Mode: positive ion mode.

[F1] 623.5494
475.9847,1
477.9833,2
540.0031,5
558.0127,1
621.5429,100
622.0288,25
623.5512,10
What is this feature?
Reads as inorganic or metal-containing ion. Estimated probability 0.80. Elutes at 6.0 min.

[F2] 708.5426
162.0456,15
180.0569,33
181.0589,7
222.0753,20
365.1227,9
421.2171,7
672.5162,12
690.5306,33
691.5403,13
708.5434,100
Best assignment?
Ion formula probably C41H74NO8+. Estimated probability 0.55. Elutes at 3.5 min.
Annotated peaks: 180.0569: C13H8O+•; 222.0753: C11H12NO4+; 690.5306: C41H72NO7+ (H2O lost); 691.5403: C41H73NO7+•; 708.5434: precursor

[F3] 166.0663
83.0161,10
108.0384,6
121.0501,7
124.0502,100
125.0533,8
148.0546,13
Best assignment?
Neutral losses: H2O to 148.0546. Elutes at 7.8 min.

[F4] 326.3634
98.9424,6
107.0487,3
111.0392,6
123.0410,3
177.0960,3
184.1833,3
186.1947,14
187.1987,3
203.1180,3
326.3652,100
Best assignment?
Unassigned. Elutes at 3.4 min.

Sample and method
Mass spectrometer: impact HD
Study design: and exo-metabolomes of different Pseudo-nitzschia multistriata diatom strains were profiled by LC-MS/MS. Cell pellets (endometabolome) and culture medium extracts (exometabolome) from many strains were analysed, together with medium blanks and QC runs.
Run type: blank
Study: Pseudo-nitzschia multistriata
Repository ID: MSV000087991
